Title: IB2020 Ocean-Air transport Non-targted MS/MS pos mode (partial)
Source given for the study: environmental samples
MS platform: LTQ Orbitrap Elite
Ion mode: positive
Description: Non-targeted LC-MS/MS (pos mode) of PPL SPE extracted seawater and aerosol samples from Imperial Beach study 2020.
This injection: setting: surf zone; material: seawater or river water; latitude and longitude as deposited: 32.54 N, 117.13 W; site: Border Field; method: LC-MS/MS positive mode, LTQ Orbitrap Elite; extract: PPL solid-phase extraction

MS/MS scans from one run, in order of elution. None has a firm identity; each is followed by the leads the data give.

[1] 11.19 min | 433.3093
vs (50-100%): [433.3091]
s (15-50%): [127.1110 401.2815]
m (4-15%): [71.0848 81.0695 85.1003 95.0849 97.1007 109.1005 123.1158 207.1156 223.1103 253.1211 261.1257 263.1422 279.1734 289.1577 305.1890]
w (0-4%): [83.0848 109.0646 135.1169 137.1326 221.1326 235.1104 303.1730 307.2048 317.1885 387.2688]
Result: Tentative composition C30H41O2+. Estimated probability 0.65.
Peaks: m/z 71.0848 C5H11+; m/z 81.0695 C6H9+; m/z 83.0848 C6H11+; m/z 85.1003 C6H13+; m/z 95.0849 C7H11+; m/z 97.1007 C7H13+; m/z 109.0646 C7H9O+; m/z 109.1005 C8H13+; m/z 123.1158 C9H15+; m/z 127.1110 C8H15O+; m/z 135.1169 C10H15+; m/z 137.1326 C10H17+; m/z 207.1156 C16H15+; m/z 223.1103 C16H15O+; m/z 235.1104 C17H15O+; m/z 253.1211 C17H17O2+; m/z 261.1257 C19H17O+; m/z 263.1422 C19H19O+; m/z 279.1734 C20H23O+; m/z 289.1577 C21H21O+; m/z 303.1730 C22H23O+; m/z 305.1890 C22H25O+; m/z 307.2048 C22H27O+; m/z 317.1885 C23H25O+; m/z 401.2815 C29H37O+ loss of CH4O; m/z 433.3091 C30H41O2+ precursor

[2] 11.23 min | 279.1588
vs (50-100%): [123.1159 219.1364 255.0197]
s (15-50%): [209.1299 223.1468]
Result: Tentative composition C16H23O4+.

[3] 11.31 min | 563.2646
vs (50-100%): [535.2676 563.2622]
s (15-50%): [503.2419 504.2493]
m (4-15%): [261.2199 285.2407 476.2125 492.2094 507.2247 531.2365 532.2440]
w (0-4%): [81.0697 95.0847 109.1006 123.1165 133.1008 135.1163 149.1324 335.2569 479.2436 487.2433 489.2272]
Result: Tentative composition C34H35N4O4+. This scan alone may not settle the call. Estimated probability 0.80.
Chance of each structure for C34H34N4O4 [M+H]+: C=CC1=C(C)c2cc3[nH]c(cc4nc(cc5[nH]c(cc1n2)c(C)c5CCC(=O)O)C(CCOC=O)=C4C)c(C)c3C=C, p=0.15; other, p=0.85
Peaks: m/z 95.0847 C7H11+; m/z 503.2419 C32H31N4O2+ loss of C2H4O2; m/z 504.2493 C32H32N4O2+•; m/z 507.2247 C32H31N2O4+ loss of C2H4N2; m/z 531.2365 C33H31N4O3+ loss of CH4O; m/z 532.2440 C33H32N4O3+•; m/z 535.2676 C33H35N4O3+ loss of CO; m/z 563.2622 C34H35N4O4+ precursor

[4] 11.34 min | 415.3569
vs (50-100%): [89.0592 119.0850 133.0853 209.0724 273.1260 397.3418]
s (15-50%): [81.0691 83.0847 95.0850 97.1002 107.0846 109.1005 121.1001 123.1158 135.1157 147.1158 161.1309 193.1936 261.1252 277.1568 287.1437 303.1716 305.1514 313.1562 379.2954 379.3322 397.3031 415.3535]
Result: Likely formula C28H46O2 ([M+H]+, ion C28H47O2+).

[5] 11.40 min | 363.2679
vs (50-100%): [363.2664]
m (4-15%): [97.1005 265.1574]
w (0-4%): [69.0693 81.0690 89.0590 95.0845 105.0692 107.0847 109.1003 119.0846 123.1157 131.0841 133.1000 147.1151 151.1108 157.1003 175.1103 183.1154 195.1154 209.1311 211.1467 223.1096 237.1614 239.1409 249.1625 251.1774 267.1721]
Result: Tentative composition C26H35O+. Estimated probability 0.79.
Peaks: m/z 69.0693 C5H9+; m/z 81.0690 C6H9+; m/z 95.0845 C7H11+; m/z 97.1005 C7H13+; m/z 105.0692 C8H9+; m/z 107.0847 C8H11+; m/z 109.1003 C8H13+; m/z 119.0846 C9H11+; m/z 123.1157 C9H15+; m/z 131.0841 C10H11+; m/z 133.1000 C10H13+; m/z 151.1108 C10H15O+; m/z 157.1003 C12H13+; m/z 175.1103 C12H15O+; m/z 183.1154 C14H15+; m/z 195.1154 C15H15+; m/z 209.1311 C16H17+; m/z 211.1467 C16H19+; m/z 249.1625 C19H21+; m/z 265.1574 C19H21O+ loss of C7H14; m/z 363.2664 C26H35O+ precursor

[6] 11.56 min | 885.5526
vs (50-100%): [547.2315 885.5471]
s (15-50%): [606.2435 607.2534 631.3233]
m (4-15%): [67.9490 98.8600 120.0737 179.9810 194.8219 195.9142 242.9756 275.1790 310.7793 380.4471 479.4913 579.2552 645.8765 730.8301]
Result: [M+H]+ of C55H72N4O6; a weak lead is Pheophytin-b, C=Cc1c(C)c2cc3nc(c4c5[nH]c(cc6nc(cc1[nH]2)C(C=O)=C6CC)c(C)c5C(=O)C4C(=O)OC)C(CCC(=O)OCC=C(C)CCCC(C)CCCC(C)CCCC(C)C)C3C or something close to it. Likely class: Tetrapyrroles and derivatives. Estimated probability 0.61.
Chance of each structure for C55H72N4O6 [M+H]+: Pheophytin-b, C=Cc1c(C)c2cc3nc(c4c5[nH]c(cc6nc(cc1[nH]2)C(C=O)=C6CC)c(C)c5C(=O)C4C(=O)OC)C(CCC(=O)OCC=C(C)CCCC(C)CCCC(C)CCCC(C)C)C3C, p=0.61; other, p=0.39
Peaks: m/z 275.1790 C21H23+; m/z 547.2315 C33H31N4O4+; m/z 606.2435 C35H34N4O6+•; m/z 607.2534 C35H35N4O6+; m/z 631.3233 C39H43N4O4+; m/z 885.5471 C55H73N4O6+ precursor

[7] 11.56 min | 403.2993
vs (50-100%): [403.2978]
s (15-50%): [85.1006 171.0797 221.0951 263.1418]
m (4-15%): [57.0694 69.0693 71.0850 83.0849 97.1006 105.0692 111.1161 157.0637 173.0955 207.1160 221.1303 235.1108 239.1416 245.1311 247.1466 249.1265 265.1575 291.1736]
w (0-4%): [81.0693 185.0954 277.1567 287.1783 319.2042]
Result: Ranked ion formulas (unconfirmed): C29H39O+ (score 0.88, explains 97%). Assuming C29H39O+: fragment formulas: 319.2042 C23H27O+, 291.1736 C21H23O+, 287.1783 C22H23+, 277.1567 C20H21O+, 265.1575 C19H21O+, 263.1418 C19H19O+, 249.1265 C18H17O+, 247.1466 C19H19+, 245.1311 C19H17+, 239.1416 C17H19O+, 235.1108 C17H15O+, 221.0951 C16H13O+, 207.1160 C16H15+, 185.0954 C13H13O+, 173.0955 C12H13O+, 171.0797 C12H11O+, 157.0637 C11H9O+, 111.1161 C8H15+, 105.0692 C8H9+, 97.1006 C7H13+, 85.1006 C6H13+, 83.0849 C6H11+, 81.0693 C6H9+, 71.0850 C5H11+, 69.0693 C5H9+, 57.0694 C4H9+. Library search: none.

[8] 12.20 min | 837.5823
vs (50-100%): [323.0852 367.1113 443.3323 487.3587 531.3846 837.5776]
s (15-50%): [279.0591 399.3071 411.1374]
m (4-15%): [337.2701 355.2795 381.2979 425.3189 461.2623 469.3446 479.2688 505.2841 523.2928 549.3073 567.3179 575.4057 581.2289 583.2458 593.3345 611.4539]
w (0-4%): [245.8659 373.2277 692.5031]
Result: Tentative composition C42H87NaO12P+. Estimated probability 0.54.
Chance of each structure for C42H87O12P [M+Na]+: CCCCCCCCCCCCCOCCOCCOCCOCCOP(=O)(O)OCCOCCOCCOCCOCCCCCCCCCCCCC (in silico), p=0.10; CCCCCCCCCCCCCOCCOCCOCCOCCOCCOP(=O)(O)OCCOCCOCCOCCCCCCCCCCCCC (in silico), p=0.03; other, p=0.87
Peaks: m/z 279.0591 C8H17NaO7P+; m/z 337.2701 C19H38NaO3+; m/z 355.2795 C19H40NaO4+; m/z 381.2979 C23H41O4+; m/z 399.3071 C21H44NaO5+; m/z 425.3189 C32H41+; m/z 443.3323 C23H48NaO6+; m/z 461.2623 C21H43NaO7P+; m/z 487.3587 C25H52NaO7+; m/z 531.3846 C27H56NaO8+; m/z 837.5776 C42H87NaO12P+ precursor

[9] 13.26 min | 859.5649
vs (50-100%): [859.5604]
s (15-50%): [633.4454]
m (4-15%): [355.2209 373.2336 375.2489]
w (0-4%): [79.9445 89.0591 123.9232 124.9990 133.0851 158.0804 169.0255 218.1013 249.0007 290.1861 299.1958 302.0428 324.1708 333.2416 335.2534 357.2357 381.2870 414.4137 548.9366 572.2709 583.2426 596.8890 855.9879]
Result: By mass alone: 158.0804 C7H12NO3+, 133.0851 C6H13O3+, 89.0591 C4H9O2+. No confident formula. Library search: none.

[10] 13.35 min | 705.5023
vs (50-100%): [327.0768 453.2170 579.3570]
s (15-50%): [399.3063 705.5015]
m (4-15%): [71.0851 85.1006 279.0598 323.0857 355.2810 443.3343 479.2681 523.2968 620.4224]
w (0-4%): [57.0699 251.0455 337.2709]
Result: Tentative composition C45H70O4P+. This scan alone may not settle the call. Estimated probability 0.70.
Chance of each structure for C45H69O4P [M+H]+: tris(4-nonylphenyl) phosphate, CCCCCCCCCc1ccc(OP(=O)(Oc2ccc(CCCCCCCCC)cc2)Oc2ccc(CCCCCCCCC)cc2)cc1, p=0.05; tris(2-nonylphenyl) phosphate, CCCCCCCCCc1ccccc1OP(=O)(Oc1ccccc1CCCCCCCCC)Oc1ccccc1CCCCCCCCC, p=0.05; other, p=0.90
Peaks: m/z 71.0851 C5H11+; m/z 85.1006 C6H13+; m/z 327.0768 C18H16O4P+; m/z 453.2170 C27H34O4P+; m/z 479.2681 C30H40O3P+; m/z 579.3570 C36H52O4P+; m/z 705.5015 C45H70O4P+ precursor

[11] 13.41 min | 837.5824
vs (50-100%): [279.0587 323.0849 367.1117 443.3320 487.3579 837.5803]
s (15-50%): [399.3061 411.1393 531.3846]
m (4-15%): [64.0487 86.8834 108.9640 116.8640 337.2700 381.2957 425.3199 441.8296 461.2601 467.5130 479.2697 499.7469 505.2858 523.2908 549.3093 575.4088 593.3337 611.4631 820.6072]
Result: Tentative composition C42H87NaO12P+. Estimated probability 0.54.
Chance of each structure for C42H87O12P [M+Na]+: CCCCCCCCCCCCCOCCOCCOCCOCCOP(=O)(O)OCCOCCOCCOCCOCCCCCCCCCCCCC (in silico), p=0.10; CCCCCCCCCCCCCOCCOCCOCCOCCOCCOP(=O)(O)OCCOCCOCCOCCCCCCCCCCCCC (in silico), p=0.03; other, p=0.87
Peaks: m/z 279.0587 C8H17NaO7P+; m/z 337.2700 C19H38NaO3+; m/z 367.1117 C12H25NaO9P+; m/z 381.2957 C21H42NaO4+; m/z 399.3061 C21H44NaO5+; m/z 425.3199 C32H41+; m/z 443.3320 C23H48NaO6+; m/z 487.3579 C25H52NaO7+; m/z 531.3846 C27H56NaO8+; m/z 575.4088 C29H60NaO9+; m/z 611.4631 C32H68O8P+; m/z 837.5803 C42H87NaO12P+ precursor

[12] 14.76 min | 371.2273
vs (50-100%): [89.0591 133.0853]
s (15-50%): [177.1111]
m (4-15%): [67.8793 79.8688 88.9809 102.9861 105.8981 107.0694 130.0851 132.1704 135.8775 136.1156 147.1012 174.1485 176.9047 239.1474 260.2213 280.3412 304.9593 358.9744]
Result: Tentative composition C16H35O9+. This scan alone may not settle the call. Estimated probability 0.84.
Peaks: m/z 89.0591 C4H9O2+; m/z 107.0694 C4H11O3+; m/z 133.0853 C6H13O3+; m/z 147.1012 C7H15O3+; m/z 177.1111 C8H17O4+; m/z 239.1474 C10H23O6+
